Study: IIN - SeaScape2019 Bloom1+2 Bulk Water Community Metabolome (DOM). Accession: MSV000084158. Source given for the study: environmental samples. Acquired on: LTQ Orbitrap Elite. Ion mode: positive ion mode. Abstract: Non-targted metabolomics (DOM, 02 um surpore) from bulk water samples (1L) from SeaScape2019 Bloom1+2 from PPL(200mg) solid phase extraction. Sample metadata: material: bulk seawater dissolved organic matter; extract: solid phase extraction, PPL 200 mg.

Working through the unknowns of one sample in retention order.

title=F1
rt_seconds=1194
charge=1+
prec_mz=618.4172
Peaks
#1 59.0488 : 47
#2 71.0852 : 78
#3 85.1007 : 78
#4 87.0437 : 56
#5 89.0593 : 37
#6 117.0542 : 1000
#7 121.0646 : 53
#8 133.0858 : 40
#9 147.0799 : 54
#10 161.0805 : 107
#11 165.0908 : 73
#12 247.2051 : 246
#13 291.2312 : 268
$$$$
Tentatively CCCCCCCCCc1ccc(OCCOCCOCCOCCOCCOCCOCCOCC(=O)OC)cc1 or a related isomer (C32H56O10, [M+NH4]+). Likely class: Phenol ethers. Confidence 0.53.
Structure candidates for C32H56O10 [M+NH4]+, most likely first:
- CCCCCCCCCc1ccc(OCCOCCOCCOCCOCCOCCOCCOCC(=O)OC)cc1 0.35
- CCCCCCCCCc1ccc(OCCOCCOCCOCCOCCOCCOCCOCCC(=O)O)cc1 0.07
- none of these 0.58
Peak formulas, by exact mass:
- 291.2312: C19H31O2+
- 247.2051: C17H27O+
- 165.0908: C10H13O2+
- 161.0805: C7H13O4+
- 147.0799: C10H11O+
- 133.0858: C6H13O3+
- 121.0646: C8H9O+
- 117.0542: C5H9O3+
- 87.0437: C4H7O2+
- 85.1007: C6H13+
- 71.0852: C5H11+
- 59.0488: C3H7O+

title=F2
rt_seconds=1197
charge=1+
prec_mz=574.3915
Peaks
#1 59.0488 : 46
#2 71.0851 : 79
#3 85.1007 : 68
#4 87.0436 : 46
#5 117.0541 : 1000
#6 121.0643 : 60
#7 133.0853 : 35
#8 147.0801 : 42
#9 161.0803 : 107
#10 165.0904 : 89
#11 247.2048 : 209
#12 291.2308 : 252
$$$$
Tentatively CCCCCCCCCc1ccc(OCCOCCOCCOCCOCCOCCOCC(=O)OC)cc1 or a related isomer (C30H52O9, [M+NH4]+). Confidence 0.53.
Structure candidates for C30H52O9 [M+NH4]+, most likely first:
- CCCCCCCCCc1ccc(OCCOCCOCCOCCOCCOCCOCC(=O)OC)cc1 0.41
- CCCCCCCCCc1ccc(OCCOCCOCCOCCOCCOCCOCCC(=O)O)cc1 0.19
- none of these 0.40
Peak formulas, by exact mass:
- 291.2308: C19H31O2+
- 247.2048: C17H27O+
- 165.0904: C10H13O2+
- 161.0803: C7H13O4+
- 147.0801: C10H11O+
- 121.0643: C8H9O+
- 117.0541: C5H9O3+
- 87.0436: C4H7O2+
- 85.1007: C6H13+
- 71.0851: C5H11+
- 59.0488: C3H7O+

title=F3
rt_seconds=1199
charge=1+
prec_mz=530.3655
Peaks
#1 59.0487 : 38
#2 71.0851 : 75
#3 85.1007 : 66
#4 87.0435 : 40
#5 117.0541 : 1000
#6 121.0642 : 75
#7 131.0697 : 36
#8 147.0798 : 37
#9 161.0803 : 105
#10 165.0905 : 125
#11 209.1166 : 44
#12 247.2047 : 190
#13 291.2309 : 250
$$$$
Tentatively CCCCCCCCCc1ccc(OCCOCCOCCOCCOCCOCC(=O)OC)cc1 or a related isomer (C28H48O8, [M+NH4]+). Confidence 0.52.
Structure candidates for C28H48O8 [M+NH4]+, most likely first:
- CCCCCCCCCc1ccc(OCCOCCOCCOCCOCCOCC(=O)OC)cc1 0.27
- CCCCCCC(C)(C)c1ccc(OCCOCCOCCOCCOCCOCC(=O)OC)cc1 (in silico) 0.09
- none of these 0.64
Peak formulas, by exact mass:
- 291.2309: C19H31O2+
- 247.2047: C17H27O+
- 209.1166: C12H17O3+
- 165.0905: C10H13O2+
- 161.0803: C7H13O4+
- 121.0642: C8H9O+
- 117.0541: C5H9O3+
- 85.1007: C6H13+
- 71.0851: C5H11+

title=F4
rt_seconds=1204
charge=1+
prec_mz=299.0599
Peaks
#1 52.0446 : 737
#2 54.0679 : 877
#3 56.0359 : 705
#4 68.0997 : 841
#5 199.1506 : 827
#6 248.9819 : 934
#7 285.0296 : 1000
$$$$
Best ion formula, uncertain: C12H16N2O3PS+.

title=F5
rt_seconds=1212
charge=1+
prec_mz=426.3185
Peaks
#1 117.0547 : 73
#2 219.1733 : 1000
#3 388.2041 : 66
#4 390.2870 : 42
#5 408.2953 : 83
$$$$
Best ion formula, uncertain: C24H44NO5+. Confidence 0.57.
Peak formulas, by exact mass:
- 219.1733: C15H23O+
- 117.0547: C5H9O3+

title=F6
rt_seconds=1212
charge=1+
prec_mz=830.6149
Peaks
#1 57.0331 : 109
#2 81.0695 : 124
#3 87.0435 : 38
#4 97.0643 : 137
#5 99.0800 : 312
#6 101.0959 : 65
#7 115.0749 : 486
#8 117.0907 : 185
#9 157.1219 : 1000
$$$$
Best ion formula, uncertain: C42H88NO14+. Confidence 0.63.
Structure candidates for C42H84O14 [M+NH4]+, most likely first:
- C=CCOCC(C)OCC(C)OCC(C)OCC(C)OCC(C)OCC(C)OCC(C)OCC(C)OCC(C)OCC(C)OCC(C)OCC(C)OCC(C)O (in silico) 0.15
- none of these 0.85
Peak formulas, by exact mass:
- 157.1219: C9H17O2+
- 117.0907: C6H13O2+
- 115.0749: C6H11O2+
- 101.0959: C6H13O+
- 99.0800: C6H11O+
- 97.0643: C6H9O+
- 81.0695: C6H9+
- 57.0331: C3H5O+

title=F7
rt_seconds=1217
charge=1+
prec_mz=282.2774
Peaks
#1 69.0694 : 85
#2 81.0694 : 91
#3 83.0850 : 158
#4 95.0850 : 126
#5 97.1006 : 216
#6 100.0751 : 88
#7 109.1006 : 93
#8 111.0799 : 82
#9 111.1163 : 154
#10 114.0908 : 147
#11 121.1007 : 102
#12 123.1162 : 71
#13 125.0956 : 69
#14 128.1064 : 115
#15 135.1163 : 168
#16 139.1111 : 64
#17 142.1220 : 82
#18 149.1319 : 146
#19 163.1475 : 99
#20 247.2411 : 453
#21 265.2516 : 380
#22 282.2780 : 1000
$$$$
A weak lead: FA 18:1 amide, C18H35NO, [M+H]+. Confidence 0.52.
Peak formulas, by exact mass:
- 282.2780: C18H36NO+ (precursor)
- 265.2516: C18H33O+
- 247.2411: C18H31+
- 149.1319: C11H17+
- 142.1220: C8H16NO+
- 139.1111: C9H15O+
- 135.1163: C10H15+
- 128.1064: C7H14NO+
- 125.0956: C8H13O+
- 123.1162: C9H15+
- 121.1007: C9H13+
- 114.0908: C6H12NO+
- 111.1163: C8H15+
- 111.0799: C7H11O+
- 109.1006: C8H13+
- 100.0751: C5H10NO+
- 97.1006: C7H13+
- 95.0850: C7H11+
- 83.0850: C6H11+
- 81.0694: C6H9+
- 69.0694: C5H9+

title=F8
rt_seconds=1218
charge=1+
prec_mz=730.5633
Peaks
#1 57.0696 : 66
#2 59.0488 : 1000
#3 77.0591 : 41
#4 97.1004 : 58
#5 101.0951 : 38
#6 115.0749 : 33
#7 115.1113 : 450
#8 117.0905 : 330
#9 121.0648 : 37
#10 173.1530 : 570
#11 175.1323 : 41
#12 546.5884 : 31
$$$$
Likely formula C37H76O12 ([M+NH4]+, ion C37H80NO12+). Confidence 0.86.
Structure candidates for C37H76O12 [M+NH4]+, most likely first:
- CCCCOCC(C)OCC(C)OCC(C)OCC(C)OCC(C)OCC(C)OCC(C)OCC(C)OCC(C)OCC(C)OCC(C)O 0.35
- CCCCOC(C)COC(C)COC(C)COC(C)COC(C)COC(C)COC(C)COC(C)COC(C)COC(C)COC(C)CO 0.20
- CCCCOCCCOCCCOCCCOCCCOCCCOCCCOCCCOCCCOCCCOCCCOCCCO 0.03
- none of these 0.42
Peak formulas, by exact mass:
- 175.1323: C9H19O3+
- 173.1530: C10H21O2+
- 117.0905: C6H13O2+
- 115.1113: C7H15O+
- 97.1004: C7H13+
- 77.0591: C3H9O2+
- 59.0488: C3H7O+
- 57.0696: C4H9+

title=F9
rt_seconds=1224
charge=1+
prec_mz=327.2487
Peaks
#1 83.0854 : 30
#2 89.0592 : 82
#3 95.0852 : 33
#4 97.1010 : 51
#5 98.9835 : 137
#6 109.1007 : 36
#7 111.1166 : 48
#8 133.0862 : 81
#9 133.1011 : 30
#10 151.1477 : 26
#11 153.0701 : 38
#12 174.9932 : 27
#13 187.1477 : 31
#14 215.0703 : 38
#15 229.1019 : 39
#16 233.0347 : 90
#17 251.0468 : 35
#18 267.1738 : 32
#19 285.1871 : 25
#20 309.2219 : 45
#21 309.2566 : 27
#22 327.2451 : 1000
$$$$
By mass alone: 111.1166 C8H15+, 109.1007 C8H13+, 97.1010 C7H13+, 95.0852 C7H11+, 89.0592 C4H9O2+, 83.0854 C6H11+. Formula: undetermined. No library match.

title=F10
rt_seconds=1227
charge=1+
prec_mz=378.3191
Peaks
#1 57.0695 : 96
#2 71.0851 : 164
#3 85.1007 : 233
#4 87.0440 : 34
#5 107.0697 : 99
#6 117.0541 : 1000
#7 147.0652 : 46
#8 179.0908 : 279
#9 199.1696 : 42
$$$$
Tentatively methyl 2-[2-(2-tridecoxyethoxy)ethoxy]acetate, CCCCCCCCCCCCCOCCOCCOCC(=O)OC or a related isomer (C20H40O5, [M+NH4]+). Confidence 0.52.
Structure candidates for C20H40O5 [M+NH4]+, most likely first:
- methyl 2-[2-(2-tridecoxyethoxy)ethoxy]acetate, CCCCCCCCCCCCCOCCOCCOCC(=O)OC 0.52
- none of these 0.48
Peak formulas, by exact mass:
- 179.0908: C7H15O5+
- 147.0652: C6H11O4+
- 117.0541: C5H9O3+
- 107.0697: C4H11O3+
- 85.1007: C6H13+
- 71.0851: C5H11+
- 57.0695: C4H9+

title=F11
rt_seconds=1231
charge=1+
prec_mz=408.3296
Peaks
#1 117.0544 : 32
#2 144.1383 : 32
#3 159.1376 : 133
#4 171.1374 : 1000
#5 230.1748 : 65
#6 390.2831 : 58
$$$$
Best ion formula, uncertain: C21H46NO6+. Likely class: Fatty Acyls. Confidence 0.74.
Structure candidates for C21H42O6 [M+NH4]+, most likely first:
- 2-[2-[2-(2-pentoxyethoxy)ethoxy]ethoxy]ethyl octanoate, CCCCCCCC(=O)OCCOCCOCCOCCOCCCCC 0.04
- CCCCC(CC)C(=O)OCCOCCOCCOCCOCC(C)CC 0.04
- CCCCCCCC(=O)OCCOCCOCCOCCOCC(C)CC 0.03
- none of these 0.89
Peak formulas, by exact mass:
- 171.1374: C10H19O2+
- 159.1376: C9H19O2+

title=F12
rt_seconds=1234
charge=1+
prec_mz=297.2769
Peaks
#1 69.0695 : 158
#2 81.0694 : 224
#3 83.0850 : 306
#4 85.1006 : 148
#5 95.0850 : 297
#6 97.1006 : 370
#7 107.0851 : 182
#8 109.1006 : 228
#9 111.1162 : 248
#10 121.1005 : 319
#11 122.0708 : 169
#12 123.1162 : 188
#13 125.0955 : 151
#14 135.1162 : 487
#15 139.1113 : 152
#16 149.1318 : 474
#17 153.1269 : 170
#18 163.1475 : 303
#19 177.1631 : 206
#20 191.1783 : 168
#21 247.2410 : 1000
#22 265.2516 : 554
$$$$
Likely formula C19H36O2 ([M+H]+, ion C19H37O2+). Likely class: Fatty Acyls. Confidence 0.84.
Peak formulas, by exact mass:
- 265.2516: C18H33O+
- 247.2410: C18H31+
- 163.1475: C12H19+
- 153.1269: C10H17O+
- 149.1318: C11H17+
- 139.1113: C9H15O+
- 135.1162: C10H15+
- 125.0955: C8H13O+
- 123.1162: C9H15+
- 121.1005: C9H13+
- 111.1162: C8H15+
- 109.1006: C8H13+
- 107.0851: C8H11+
- 97.1006: C7H13+
- 95.0850: C7H11+
- 85.1006: C6H13+
- 83.0850: C6H11+
- 81.0694: C6H9+
- 69.0695: C5H9+

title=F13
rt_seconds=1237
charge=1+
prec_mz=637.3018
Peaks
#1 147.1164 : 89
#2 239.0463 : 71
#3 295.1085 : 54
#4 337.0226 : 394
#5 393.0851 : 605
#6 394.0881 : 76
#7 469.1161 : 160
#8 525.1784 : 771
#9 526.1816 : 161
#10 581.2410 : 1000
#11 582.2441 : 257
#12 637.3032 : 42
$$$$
Best ion formula, uncertain: C33H51O8P2+. Confidence 0.58.
Structure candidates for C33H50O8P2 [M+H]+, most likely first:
- CC(C)(C)c1ccc(OP2(=O)OCC3(CO2)COP(=O)(Oc2ccc(C(C)(C)C)cc2C(C)(C)C)OC3)c(C(C)(C)C)c1 0.47
- none of these 0.53
Peak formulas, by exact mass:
- 637.3032: C33H51O8P2+ (precursor)
- 581.2410: C29H43O8P2+
- 525.1784: C25H35O8P2+
- 469.1161: C21H27O8P2+
- 393.0851: C15H23O8P2+
- 337.0226: C11H15O8P2+
- 295.1085: C15H20O4P+
- 239.0463: C11H12O4P+
- 147.1164: C11H15+

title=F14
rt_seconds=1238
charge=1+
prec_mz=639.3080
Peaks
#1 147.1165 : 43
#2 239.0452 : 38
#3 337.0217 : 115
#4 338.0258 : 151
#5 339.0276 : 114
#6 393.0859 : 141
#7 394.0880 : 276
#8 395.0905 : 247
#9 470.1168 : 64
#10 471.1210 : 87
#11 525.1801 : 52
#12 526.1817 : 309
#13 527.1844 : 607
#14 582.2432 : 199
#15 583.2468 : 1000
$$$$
Best ion formula, uncertain: C33H51O8P2+. What was isolated is the M+2 isotope of that ion.

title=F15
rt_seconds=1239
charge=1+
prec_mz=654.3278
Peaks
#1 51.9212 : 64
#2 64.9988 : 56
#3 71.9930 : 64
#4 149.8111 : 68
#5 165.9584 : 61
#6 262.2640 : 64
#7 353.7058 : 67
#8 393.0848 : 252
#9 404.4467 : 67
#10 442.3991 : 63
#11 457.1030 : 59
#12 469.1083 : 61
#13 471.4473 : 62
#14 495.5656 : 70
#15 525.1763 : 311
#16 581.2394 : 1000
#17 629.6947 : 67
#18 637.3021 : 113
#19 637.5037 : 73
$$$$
Best ion formula, uncertain: C33H54NO8P2+. Confidence 0.58.
Structure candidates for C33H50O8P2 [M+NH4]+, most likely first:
- CC(C)(C)c1ccc(OP2(=O)OCC3(CO2)COP(=O)(Oc2ccc(C(C)(C)C)cc2C(C)(C)C)OC3)c(C(C)(C)C)c1 0.33
- none of these 0.67
Peak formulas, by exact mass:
- 637.3021: C33H51O8P2+
- 581.2394: C29H43O8P2+
- 393.0848: C15H23O8P2+

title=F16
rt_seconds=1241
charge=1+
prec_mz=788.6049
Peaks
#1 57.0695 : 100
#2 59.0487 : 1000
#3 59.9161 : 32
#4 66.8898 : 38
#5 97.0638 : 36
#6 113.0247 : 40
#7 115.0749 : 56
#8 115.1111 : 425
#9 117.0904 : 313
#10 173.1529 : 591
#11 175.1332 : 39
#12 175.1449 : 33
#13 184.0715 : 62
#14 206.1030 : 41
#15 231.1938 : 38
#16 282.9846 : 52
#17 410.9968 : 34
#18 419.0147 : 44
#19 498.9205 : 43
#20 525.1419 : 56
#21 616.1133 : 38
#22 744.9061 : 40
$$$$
Likely formula C40H82O13 ([M+NH4]+, ion C40H86NO13+). Likely class: Organooxygen compounds. Confidence 0.85.
Structure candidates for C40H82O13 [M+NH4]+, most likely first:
- CCCCOCC(C)OCC(C)OCC(C)OCC(C)OCC(C)OCC(C)OCC(C)OCC(C)OCC(C)OCC(C)OCC(C)OCC(C)O 0.40
- CCCCOC(C)COC(C)COC(C)COC(C)COC(C)COC(C)COC(C)COC(C)COC(C)COC(C)COC(C)COC(C)CO 0.26
- none of these 0.34
Peak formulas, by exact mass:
- 173.1529: C10H21O2+
- 117.0904: C6H13O2+
- 115.1111: C7H15O+
- 115.0749: C6H11O2+
- 59.0487: C3H7O+
- 57.0695: C4H9+

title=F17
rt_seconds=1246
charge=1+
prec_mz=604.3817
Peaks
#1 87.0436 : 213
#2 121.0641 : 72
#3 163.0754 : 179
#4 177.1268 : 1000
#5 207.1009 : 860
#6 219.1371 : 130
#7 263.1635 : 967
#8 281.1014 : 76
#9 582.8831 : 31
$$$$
Likely Cc1cc(CCC(=O)OCCOCCOCCOC(=O)CCc2cc(C)c(O)c(C(C)(C)C)c2)cc(C(C)(C)C)c1O (C34H50O8, [M+NH4]+). Likely class: Benzene and substituted derivatives. Confidence 0.83.
Structure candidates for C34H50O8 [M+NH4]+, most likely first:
- Cc1cc(CCC(=O)OCCOCCOCCOC(=O)CCc2cc(C)c(O)c(C(C)(C)C)c2)cc(C(C)(C)C)c1O 0.83
- none of these 0.17
Peak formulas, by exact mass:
- 281.1014: C14H17O6+
- 263.1635: C16H23O3+ (piece *CCOC(=O)CCc1cc(C)c(O)c(C(C)(C)C)c1)
- 219.1371: C14H19O2+ (piece *C(=O)CCc1cc(C)c(O)c(C(C)(C)C)c1)
- 207.1009: C12H15O3+
- 177.1268: C12H17O+ (piece *Cc1cc(C)c(O)c(C(C)(C)C)c1)
- 163.0754: C10H11O2+
- 121.0641: C8H9O+
- 87.0436: C4H7O2+

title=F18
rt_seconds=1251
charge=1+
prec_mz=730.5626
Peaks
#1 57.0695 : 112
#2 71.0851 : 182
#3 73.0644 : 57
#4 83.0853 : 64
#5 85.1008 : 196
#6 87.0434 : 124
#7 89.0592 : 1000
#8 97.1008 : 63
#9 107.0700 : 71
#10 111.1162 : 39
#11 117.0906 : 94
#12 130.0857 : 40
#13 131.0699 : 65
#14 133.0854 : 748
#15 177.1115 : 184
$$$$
Tentatively CCCCCCCCCCCCCCCOCCOCCOCCOCCOCCOCCOCCOCCOCCOCCOCCO or a related isomer (C37H76O12, [M+NH4]+). Likely class: Organooxygen compounds. Confidence 0.53.
Structure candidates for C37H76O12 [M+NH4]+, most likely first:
- CCCCCCCCCCCCCCCOCCOCCOCCOCCOCCOCCOCCOCCOCCOCCOCCO 0.53
- none of these 0.47
Peak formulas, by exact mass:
- 177.1115: C8H17O4+
- 133.0854: C6H13O3+
- 131.0699: C6H11O3+
- 117.0906: C6H13O2+
- 107.0700: C4H11O3+
- 97.1008: C7H13+
- 89.0592: C4H9O2+
- 87.0434: C4H7O2+
- 85.1008: C6H13+
- 83.0853: C6H11+
- 73.0644: C4H9O+
- 71.0851: C5H11+
- 57.0695: C4H9+

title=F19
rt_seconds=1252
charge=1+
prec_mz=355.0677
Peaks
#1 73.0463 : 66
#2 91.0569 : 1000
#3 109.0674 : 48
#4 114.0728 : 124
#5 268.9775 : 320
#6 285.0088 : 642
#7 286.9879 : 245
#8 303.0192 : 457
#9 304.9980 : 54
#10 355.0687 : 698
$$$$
Reads as siloxane background ion. A better scan would help confirm this. Confidence 0.93.

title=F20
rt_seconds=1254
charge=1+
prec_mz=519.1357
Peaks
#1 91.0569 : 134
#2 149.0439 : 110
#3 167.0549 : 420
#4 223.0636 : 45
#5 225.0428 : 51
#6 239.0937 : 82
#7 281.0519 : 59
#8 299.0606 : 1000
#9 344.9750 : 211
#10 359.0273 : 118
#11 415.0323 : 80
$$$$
Reads as siloxane background ion. Confidence 0.95.

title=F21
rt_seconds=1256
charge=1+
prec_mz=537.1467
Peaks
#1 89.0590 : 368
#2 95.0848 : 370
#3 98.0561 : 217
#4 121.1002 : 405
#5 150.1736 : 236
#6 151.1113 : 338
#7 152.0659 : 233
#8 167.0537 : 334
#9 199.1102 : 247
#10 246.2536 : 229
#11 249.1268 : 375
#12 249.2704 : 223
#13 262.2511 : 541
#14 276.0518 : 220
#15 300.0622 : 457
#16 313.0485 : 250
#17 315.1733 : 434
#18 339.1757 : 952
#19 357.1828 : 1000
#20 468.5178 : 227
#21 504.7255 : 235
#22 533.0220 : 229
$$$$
By mass alone: 151.1113 C10H15O+, 95.0848 C7H11+, 89.0590 C4H9O2+. Formula: undetermined. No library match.

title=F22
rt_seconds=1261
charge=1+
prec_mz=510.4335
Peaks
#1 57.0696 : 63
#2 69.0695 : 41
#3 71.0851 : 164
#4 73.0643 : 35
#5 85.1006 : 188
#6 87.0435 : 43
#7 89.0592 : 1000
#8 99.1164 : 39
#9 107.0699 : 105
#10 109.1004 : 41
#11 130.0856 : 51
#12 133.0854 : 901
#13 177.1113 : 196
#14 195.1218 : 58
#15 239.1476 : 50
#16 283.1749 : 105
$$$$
Tentatively CCCCCCCCCCCCCCCOCCOCCOCCOCCOCCOCCO or a related isomer (C27H56O7, [M+NH4]+). Likely class: Organooxygen compounds. Confidence 0.63.
Structure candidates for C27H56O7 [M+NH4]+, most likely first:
- CCCCCCCCCCCCCCCOCCOCCOCCOCCOCCOCCO 0.63
- none of these 0.37
Peak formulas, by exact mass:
- 283.1749: C12H27O7+
- 239.1476: C10H23O6+
- 195.1218: C8H19O5+
- 109.1004: C8H13+
- 107.0699: C4H11O3+
- 87.0435: C4H7O2+
- 85.1006: C6H13+
- 71.0851: C5H11+
- 69.0695: C5H9+
- 57.0696: C4H9+
